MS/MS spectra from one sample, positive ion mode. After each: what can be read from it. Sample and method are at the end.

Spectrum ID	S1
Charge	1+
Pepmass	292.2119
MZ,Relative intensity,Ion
67.0545,29.1,C5H7+
69.0701,44.7,C5H9+
71.0494,35.8,C4H7O+
81.0700,52.1,C6H9+
86.0965,49.5,C5H12N+
93.0709,32.9,C7H9+ (loss of C7H21NO5)
95.0855,46.1,C7H11+ (loss of C7H19NO5)
99.0440,100.0,C5H7O2+ (loss of C9H23NO3)
107.0856,32.3,C8H11+ (loss of C6H19NO5)
117.0545,44.3,C5H9O3+ (loss of C9H21NO2)
119.0855,31.1,C9H11+ (loss of C5H19NO5)
120.0809,50.8,C8H10N+ (loss of C6H20O5)
123.0804,33.5,C8H11O+ (loss of C6H19NO4)
139.0756,31.2,C8H11O2+ (loss of C6H19NO3)
221.1539,40.2,C14H21O2+ (loss of H9NO3)
229.1599,29.3,
275.2044,37.9,
282.1265,39.1,
Interpretation: Tentative composition C14H30NO5+. This ion alone may not settle the call. (p = 0.84). Eluted at 2.9 min.

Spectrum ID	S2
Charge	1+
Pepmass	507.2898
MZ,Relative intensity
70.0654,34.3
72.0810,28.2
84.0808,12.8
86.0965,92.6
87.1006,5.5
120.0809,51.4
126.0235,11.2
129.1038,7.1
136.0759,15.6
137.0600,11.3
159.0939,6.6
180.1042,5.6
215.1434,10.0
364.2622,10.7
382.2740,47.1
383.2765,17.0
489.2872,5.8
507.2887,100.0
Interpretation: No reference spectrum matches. No formula scored well. Low-mass fragments fit 120.0809 C8H10N+, 86.0965 C5H12N+, 84.0808 C5H10N+, 72.0810 C4H10N+, 70.0654 C4H8N+. Eluted at 3.0 min.

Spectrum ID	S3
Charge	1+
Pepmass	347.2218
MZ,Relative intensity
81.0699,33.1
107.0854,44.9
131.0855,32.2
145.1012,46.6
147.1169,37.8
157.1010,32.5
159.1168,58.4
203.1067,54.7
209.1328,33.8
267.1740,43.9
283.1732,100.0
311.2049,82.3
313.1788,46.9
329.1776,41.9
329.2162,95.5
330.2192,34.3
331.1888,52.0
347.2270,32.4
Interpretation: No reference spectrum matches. No formula scored well. Low-mass fragments fit 159.1168 C12H15+, 157.1010 C12H13+, 147.1169 C11H15+, 145.1012 C11H13+, 131.0855 C10H11+, 107.0854 C8H11+, 81.0699 C6H9+. Eluted at 3.0 min.

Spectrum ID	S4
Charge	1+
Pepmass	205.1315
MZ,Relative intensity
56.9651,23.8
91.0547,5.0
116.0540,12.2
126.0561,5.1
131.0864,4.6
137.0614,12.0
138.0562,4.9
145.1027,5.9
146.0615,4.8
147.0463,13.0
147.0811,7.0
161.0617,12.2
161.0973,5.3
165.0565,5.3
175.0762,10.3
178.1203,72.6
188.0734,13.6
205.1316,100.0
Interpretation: Tentative composition C10H18N2NaO+. A better scan would help confirm this. Eluted at 3.0 min.

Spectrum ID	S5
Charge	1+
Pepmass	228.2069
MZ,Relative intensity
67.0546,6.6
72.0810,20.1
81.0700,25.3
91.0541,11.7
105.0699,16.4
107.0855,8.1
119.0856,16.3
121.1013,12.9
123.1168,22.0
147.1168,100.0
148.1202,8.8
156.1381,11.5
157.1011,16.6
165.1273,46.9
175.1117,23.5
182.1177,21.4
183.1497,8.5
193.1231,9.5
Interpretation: Tentative composition C12H26N3O+. This spectrum alone may not be enough to confirm it. Eluted at 3.0 min.

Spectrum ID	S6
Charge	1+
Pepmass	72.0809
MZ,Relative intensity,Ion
55.0547,47.4,C4H7+ (loss of NH3)
56.0504,3.0,C3H6N+ (loss of CH4)
57.0577,11.8,
59.5215,5.5,
60.9585,3.7,
72.0810,100.0,C4H10N+ (precursor)
Interpretation: Tentative composition C4H10N+. (p = 0.87). Eluted at 3.0 min.

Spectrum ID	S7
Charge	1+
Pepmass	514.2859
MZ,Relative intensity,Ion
70.0654,48.8,C4H8N+
72.0810,33.6,C4H10N+
84.0808,13.6,C5H10N+
86.0964,100.0,C5H12N+
120.0822,17.9,
126.0220,47.5,C2H8NO3S+
136.0760,10.3,C8H10NO+
197.1315,10.8,C15H17+
208.0673,12.4,
213.1623,16.0,C16H21+
215.1429,12.9,C15H19O+
227.1429,10.6,C16H19O+
229.1587,13.3,C16H21O+
335.2425,24.1,
353.2471,22.3,C24H33O2+ (loss of C2H11NO5S)
371.2580,11.6,C24H35O3+ (loss of C2H9NO4S)
478.2623,12.6,C26H40NO5S+ (loss of 2 H2O)
496.2747,12.6,C26H42NO6S+ (loss of H2O)
Interpretation: Tentative composition C26H44NO7S+. Likely class: Steroids and steroid derivatives. A better scan would help confirm this. (p = 0.78). Eluted at 3.0 min.
Chance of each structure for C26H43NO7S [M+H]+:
7-oxo-taurodeoxycholate, CC(CCC(=O)NCCS(=O)(=O)O)C1CCC2C3C(=O)CC4CC(O)CCC4(C)C3CC(O)C12C: 0.15
none of these: 0.85

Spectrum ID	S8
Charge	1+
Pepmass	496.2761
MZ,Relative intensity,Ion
70.0654,34.2,C4H8N+
72.0810,26.9,C4H10N+
86.0965,69.3,C5H12N+
110.0716,13.2,
120.0808,24.9,C8H10N+
126.0220,100.0,C2H8NO3S+
136.0777,10.1,
137.0616,9.7,
199.1516,10.3,C12H23S+
208.0672,31.3,
209.1326,13.8,C16H17+
211.1482,10.7,C16H19+
229.1611,9.6,C13H25OS+
335.2358,22.3,C24H31O+ (loss of C2H11NO5S)
337.2515,18.7,C24H33O+ (loss of C2H9NO5S)
353.2462,17.3,C24H33O2+ (loss of C2H9NO4S)
462.2676,19.2,
478.2651,18.5,C26H40NO5S+ (loss of H2O)
Interpretation: [M+H-H2O]+ of C26H43NO7S; a weak lead is CC(CCC(=O)NCCS(=O)(=O)O)C1CCC2C3C(O)CC4CC(=O)CCC4(C)C3CC(O)C12C or something close to it. Likely class: Steroids and steroid derivatives. A better scan would help confirm this. (p = 0.61). Eluted at 3.0 min.
Chance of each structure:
CC(CCC(=O)NCCS(=O)(=O)O)C1CCC2C3CCC4CC(=O)CCC4(C)C3=CC(O)C12C as [M+H]+ (in silico): 0.09
CC(CCC(=O)NCCS(=O)(=O)O)C1CCC2C3C(O)CC4CC(=O)CCC4(C)C3CC(O)C12C as [M+H-H2O]+: 0.08
none of these: 0.83

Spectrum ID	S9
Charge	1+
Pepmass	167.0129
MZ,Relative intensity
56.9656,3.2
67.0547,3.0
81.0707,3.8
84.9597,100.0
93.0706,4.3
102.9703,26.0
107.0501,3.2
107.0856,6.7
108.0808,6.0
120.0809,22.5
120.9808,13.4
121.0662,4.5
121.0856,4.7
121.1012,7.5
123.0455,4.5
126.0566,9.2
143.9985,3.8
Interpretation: Reads as calcium adduct ion (CaC5H7N2O2+). A better scan would help confirm this. (p = 0.84). Eluted at 3.0 min.

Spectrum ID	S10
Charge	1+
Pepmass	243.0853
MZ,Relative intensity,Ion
56.9652,5.7,
70.0659,1.9,
86.0965,9.4,
172.0867,15.7,C10H10N3+ (loss of C2HNO2)
180.0827,2.7,
181.0905,2.0,
189.0892,3.1,C10H11N3O+•
190.0978,2.7,
198.0692,2.1,
198.0912,9.3,C11H10N4+•
200.0825,3.0,C11H10N3O+ (loss of HNCO)
203.0859,2.4,
207.1003,2.0,
211.0834,2.8,
212.0911,2.8,
216.0766,15.4,C11H10N3O2+ (loss of HCN)
217.0843,2.2,C11H11N3O2+•
243.0872,100.0,C12H11N4O2+ (precursor)
Interpretation: [M+H]+ of C12H10N4O2; best candidate, uncertain: lumichrome, Cc1cc2nc3[nH]c(=O)[nH]c(=O)c3nc2cc1C. (p = 0.57). Eluted at 3.0 min.
Chance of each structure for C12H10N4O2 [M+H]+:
lumichrome, Cc1cc2nc3[nH]c(=O)[nH]c(=O)c3nc2cc1C: 0.57
6,9-dimethyl-1H-benzo[g]pteridine-2,4-dione, Cc1ccc(C)c2nc3c(=O)[nH]c(=O)[nH]c3nc12: 0.06
Cc1cc2nc3[nH]c(=O)c(=O)[nH]c3nc2cc1C: 0.04
none of these: 0.33

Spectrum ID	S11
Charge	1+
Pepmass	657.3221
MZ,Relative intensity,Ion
70.0654,44.9,C4H8N+
72.0810,22.2,C4H10N+
84.0452,6.9,C4H6NO+
84.0817,8.6,C5H10N+
86.0965,63.3,C5H12N+
120.0809,16.8,C8H10N+
126.0221,32.8,
129.1040,5.9,
136.0775,13.4,
173.1320,8.3,C13H17+
183.1193,8.2,
188.1106,7.6,
197.1349,7.4,
215.1410,12.5,C13H17N3+•
514.3066,6.6,
532.3063,46.8,C22H42N7O8+ (loss of C5H3NO3)
533.3101,19.8,
657.3197,100.0,C27H45N8O11+ (precursor)
Interpretation: Tentative composition C27H45N8O11+. This spectrum alone may not be enough to confirm it. (p = 0.57). Eluted at 3.0 min.

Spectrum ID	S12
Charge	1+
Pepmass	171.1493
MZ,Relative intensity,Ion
55.0547,11.5,C4H7+ (loss of C5H12N2O)
72.0446,52.8,C3H6NO+ (loss of C6H13N)
83.0856,15.7,C6H11+ (loss of C3H8N2O)
84.0816,5.4,C5H10N+ (loss of C4H9NO)
86.0971,3.6,C5H12N+ (loss of C4H7NO)
89.0709,79.2,C3H9N2O+ (loss of C6H10)
90.0752,4.6,
97.1020,4.1,C7H13+ (loss of C2H6N2O)
99.0042,3.7,
107.0864,3.6,C8H11+ (loss of CH8N2O)
109.1026,4.7,
122.0193,16.9,
125.9631,4.2,
130.9665,7.0,
132.0054,4.6,
148.9770,18.3,
150.0142,28.1,
171.1491,100.0,C9H19N2O+ (precursor)
Interpretation: [M+H]+ of C9H18N2O; best candidate, uncertain: 3-Cyclohexyl-1,1-dimethylurea, CN(C)C(=O)NC1CCCCC1. (p = 0.62). Eluted at 3.0 min.
Chance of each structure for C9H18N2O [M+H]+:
3-Cyclohexyl-1,1-dimethylurea, CN(C)C(=O)NC1CCCCC1: 0.62
none of these: 0.38

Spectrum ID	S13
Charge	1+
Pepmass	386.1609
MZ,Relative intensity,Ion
70.0653,8.5,C4H8N+
86.0965,8.8,C5H12N+
107.0491,3.4,
126.0220,9.7,C2H8NO3S+
147.0805,8.4,C10H11O+
165.0910,100.0,C10H13O2+
166.0946,11.7,
180.1019,9.5,C10H14NO2+
229.1584,4.8,C16H21O+ (loss of C2H7NO5S)
234.0792,12.7,C9H16NO4S+ (loss of C9H12O2)
243.1411,3.5,
261.1480,9.4,C16H21O3+ (loss of C2H7NO3S)
275.1636,9.6,C17H23O3+ (loss of CH5NO3S)
315.1948,5.2,
316.1904,12.2,
317.1948,3.7,
333.2051,3.8,
358.2006,3.5,
Interpretation: [M+H]+ of C18H27NO6S; best candidate, uncertain: alpha-CEHC taurine, Cc1c(C)c2c(c(C)c1O)CCC(C)(CCC(=O)NCCS(=O)(=O)O)O2. (p = 0.66). Eluted at 3.0 min.
Chance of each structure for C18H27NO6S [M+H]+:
alpha-CEHC taurine, Cc1c(C)c2c(c(C)c1O)CCC(C)(CCC(=O)NCCS(=O)(=O)O)O2: 0.66
none of these: 0.34

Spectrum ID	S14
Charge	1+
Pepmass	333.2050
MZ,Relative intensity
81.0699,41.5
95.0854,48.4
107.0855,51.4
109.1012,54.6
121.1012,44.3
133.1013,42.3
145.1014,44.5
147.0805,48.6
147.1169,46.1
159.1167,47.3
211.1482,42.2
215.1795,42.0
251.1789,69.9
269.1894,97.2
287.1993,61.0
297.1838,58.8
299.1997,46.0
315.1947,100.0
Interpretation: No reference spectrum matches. No formula scored well. Mass differences fit H2O to 315.1947, 2 H2O to 297.1838, CH2O2 to 287.1993, CH2O2 + H2O to 269.1894. Low-mass fragments fit 159.1167 C12H15+, 147.1169 C11H15+, 145.1014 C11H13+, 133.1013 C10H13+, 121.1012 C9H13+, 109.1012 C8H13+, 107.0855 C8H11+, 95.0854 C7H11+, 81.0699 C6H9+. Eluted at 3.0 min.

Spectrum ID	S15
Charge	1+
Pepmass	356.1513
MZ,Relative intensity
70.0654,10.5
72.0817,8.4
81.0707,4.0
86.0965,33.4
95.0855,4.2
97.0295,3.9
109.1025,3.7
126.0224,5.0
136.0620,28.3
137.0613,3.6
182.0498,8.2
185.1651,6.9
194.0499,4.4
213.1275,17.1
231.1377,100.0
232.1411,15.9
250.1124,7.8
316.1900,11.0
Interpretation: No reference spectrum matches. No formula scored well. Low-mass fragments fit 86.0965 C5H12N+, 72.0817 C4H10N+, 70.0654 C4H8N+. Eluted at 3.0 min.

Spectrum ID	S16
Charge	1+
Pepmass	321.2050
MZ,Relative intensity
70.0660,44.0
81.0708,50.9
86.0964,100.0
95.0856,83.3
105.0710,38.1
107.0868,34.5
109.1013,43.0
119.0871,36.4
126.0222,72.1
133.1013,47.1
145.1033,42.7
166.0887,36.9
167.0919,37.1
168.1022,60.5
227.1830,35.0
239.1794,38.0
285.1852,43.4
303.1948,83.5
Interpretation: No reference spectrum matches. No formula scored well. Mass differences fit H2O to 303.1948, 2 H2O to 285.1852. Low-mass fragments fit 133.1013 C10H13+, 109.1013 C8H13+, 105.0710 C8H9+, 95.0856 C7H11+, 86.0964 C5H12N+, 81.0708 C6H9+, 70.0660 C4H8N+. Eluted at 3.0 min.

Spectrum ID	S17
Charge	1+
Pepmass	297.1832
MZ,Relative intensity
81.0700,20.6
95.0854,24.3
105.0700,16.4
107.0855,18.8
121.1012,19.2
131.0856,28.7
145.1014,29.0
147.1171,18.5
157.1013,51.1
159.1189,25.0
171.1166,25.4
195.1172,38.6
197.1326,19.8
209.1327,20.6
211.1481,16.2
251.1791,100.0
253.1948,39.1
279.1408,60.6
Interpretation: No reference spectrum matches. No formula scored well. Mass differences fit CO2 to 253.1948, CH2O2 to 251.1791. Low-mass fragments fit 171.1166 C13H15+, 157.1013 C12H13+, 147.1171 C11H15+, 145.1014 C11H13+, 131.0856 C10H11+, 121.1012 C9H13+, 107.0855 C8H11+, 105.0700 C8H9+, 95.0854 C7H11+, 81.0700 C6H9+. Eluted at 3.0 min.

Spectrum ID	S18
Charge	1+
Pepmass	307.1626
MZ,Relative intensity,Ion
81.0707,6.3,C6H9+
95.0855,6.5,C7H11+
97.0648,5.5,C6H9O+
122.0600,10.6,C7H8NO+ (loss of C9H15NO3)
138.0915,12.5,C8H12NO+ (loss of C8H11NO3)
140.1071,5.2,C8H14NO+ (loss of C8H9NO3)
150.0550,17.6,C8H8NO2+ (loss of C8H15NO2)
164.0727,9.1,
216.1018,100.0,C13H14NO2+ (loss of C3H9NO2)
217.1051,17.2,
230.1171,6.1,C14H16NO2+ (loss of C2H7NO2)
244.1369,6.7,
262.1069,11.0,C14H16NO4+ (loss of C2H7N)
272.1278,17.9,C16H18NO3+ (loss of H2O + NH3)
289.1531,19.6,C16H21N2O3+ (loss of H2O)
290.1431,7.1,
291.1944,6.6,
307.1623,4.5,C16H23N2O4+ (precursor)
Interpretation: Tentative composition C16H23N2O4+. A better scan would help confirm this. (p = 0.72). Eluted at 3.0 min.

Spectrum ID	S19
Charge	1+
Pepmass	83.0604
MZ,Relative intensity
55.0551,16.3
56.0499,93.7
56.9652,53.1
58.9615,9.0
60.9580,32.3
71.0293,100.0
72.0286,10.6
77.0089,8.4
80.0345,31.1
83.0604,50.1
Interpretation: Ion formula C4H7N2+; adduct and structure open. A better scan would help confirm this. Some main peaks are unassigned, so the spectrum may be mixed. Eluted at 3.1 min.

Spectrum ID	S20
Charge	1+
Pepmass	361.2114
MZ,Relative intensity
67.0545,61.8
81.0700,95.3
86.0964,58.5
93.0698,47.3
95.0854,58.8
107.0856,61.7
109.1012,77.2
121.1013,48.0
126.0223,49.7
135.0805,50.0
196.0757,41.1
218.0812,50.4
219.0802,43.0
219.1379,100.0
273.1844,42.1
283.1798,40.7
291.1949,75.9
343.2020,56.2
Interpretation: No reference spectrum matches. Ranked ion formulas (unconfirmed): C20H29N2O4+ (91% of fragment height). The first would be C20H28N2O4 as [M+H]+. Assuming C20H29N2O4+: assigned ions: 343.2020 C20H27N2O3+, 291.1949 C18H27O3+, 283.1798 C18H23N2O+, 273.1844 C18H25O2+, 219.1379 C14H19O2+, 218.0812 C12H12NO3+, 196.0757 C13H10NO+, 135.0805 C9H11O+, 121.1013 C9H13+, 109.1012 C8H13+, 107.0856 C8H11+, 95.0854 C7H11+, 93.0698 C7H9+, 86.0964 C5H12N+, 81.0700 C6H9+, 67.0545 C5H7+. Mass differences fit H2O to 343.2020. Eluted at 3.1 min.

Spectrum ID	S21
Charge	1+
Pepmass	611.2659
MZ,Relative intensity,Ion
86.0964,13.5,C5H12N+
126.0220,64.3,C2H8NO3S+
208.0637,36.2,C7H14NO4S+
209.1323,9.8,
227.1428,18.8,C16H19O+
235.1477,13.9,
253.1582,17.4,
317.2255,25.3,
335.2360,100.0,
336.2394,27.5,
353.2471,17.7,
460.2513,54.6,C22H38NO9+ (loss of C4H9NOS2)
461.2544,17.5,
478.2621,92.0,C22H40NO10+ (loss of C4H7NS2)
479.2653,29.7,
496.2727,15.9,C23H46NO6S2+ (loss of C3HNO4)
514.2833,31.7,C26H44NO7S+ (loss of H3NO3S)
515.2869,11.4,
Interpretation: Ion C26H47N2O10S2+, likely [M+NH4]+ of C26H43NO10S2; structure open. Likely class: Steroids and steroid derivatives. (p = 0.84). Eluted at 3.1 min.

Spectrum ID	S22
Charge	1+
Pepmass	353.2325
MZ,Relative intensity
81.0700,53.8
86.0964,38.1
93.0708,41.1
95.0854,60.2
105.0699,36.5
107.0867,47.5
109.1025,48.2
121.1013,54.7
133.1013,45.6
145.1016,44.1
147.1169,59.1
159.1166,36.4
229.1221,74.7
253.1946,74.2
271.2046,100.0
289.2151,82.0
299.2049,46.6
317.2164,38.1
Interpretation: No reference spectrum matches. Ranked ion formulas (unconfirmed): C21H29N4O+ (82% of fragment height). Mass differences fit CH2O2 + H2O to 289.2151. Low-mass fragments fit 159.1166 C12H15+, 147.1169 C11H15+, 145.1016 C11H13+, 133.1013 C10H13+, 121.1013 C9H13+, 107.0867 C8H11+, 105.0699 C8H9+, 95.0854 C7H11+, 93.0708 C7H9+, 86.0964 C5H12N+, 81.0700 C6H9+. Eluted at 3.1 min.

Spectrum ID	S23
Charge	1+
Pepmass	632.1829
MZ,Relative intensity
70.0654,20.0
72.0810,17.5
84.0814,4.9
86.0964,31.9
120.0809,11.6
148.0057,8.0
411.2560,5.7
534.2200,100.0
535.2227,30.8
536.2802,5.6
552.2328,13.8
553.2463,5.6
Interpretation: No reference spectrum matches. No formula scored well. Low-mass fragments fit 120.0809 C8H10N+, 86.0964 C5H12N+, 72.0810 C4H10N+, 70.0654 C4H8N+. Eluted at 3.1 min.

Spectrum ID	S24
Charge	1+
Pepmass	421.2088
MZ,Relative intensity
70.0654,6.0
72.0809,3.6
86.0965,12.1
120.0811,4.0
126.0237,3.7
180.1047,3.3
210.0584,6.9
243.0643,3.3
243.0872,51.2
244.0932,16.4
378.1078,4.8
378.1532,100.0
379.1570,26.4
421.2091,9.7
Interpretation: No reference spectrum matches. No formula scored well. Low-mass fragments fit 86.0965 C5H12N+, 70.0654 C4H8N+. Eluted at 3.1 min.

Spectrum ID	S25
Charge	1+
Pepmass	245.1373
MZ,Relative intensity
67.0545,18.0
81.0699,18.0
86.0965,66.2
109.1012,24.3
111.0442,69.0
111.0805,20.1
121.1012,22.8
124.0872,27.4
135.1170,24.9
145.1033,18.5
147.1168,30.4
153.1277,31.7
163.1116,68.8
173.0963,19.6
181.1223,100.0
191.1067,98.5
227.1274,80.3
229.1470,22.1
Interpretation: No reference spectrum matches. No formula scored well. Mass differences fit H2O to 227.1274, 3 H2O to 191.1067, CH2O2 + H2O to 181.1223. Low-mass fragments fit 147.1168 C11H15+, 135.1170 C10H15+, 121.1012 C9H13+, 109.1012 C8H13+, 86.0965 C5H12N+, 81.0699 C6H9+, 67.0545 C5H7+. Eluted at 3.1 min.

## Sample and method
Sample origin: Mus musculus
MS platform: Q-Exactive
Preparation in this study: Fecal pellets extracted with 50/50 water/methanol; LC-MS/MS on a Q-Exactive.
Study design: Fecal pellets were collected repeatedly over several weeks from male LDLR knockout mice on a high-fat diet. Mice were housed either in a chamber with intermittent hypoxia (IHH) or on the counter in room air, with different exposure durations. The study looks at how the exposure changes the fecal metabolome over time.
Time: collection 7
Setting: In chamber
Treatment: intermittent hypoxia (IHH)
Dose: 8 weeks
Medium: high-fat diet
Latitude and longitude as deposited: 32.84 N, 117.26 W
Material: feces
Cage: 1
Genotype: LDLR knockout
Extract: 50/50 water/methanol
Data set: Mouse Fecal Metabolites
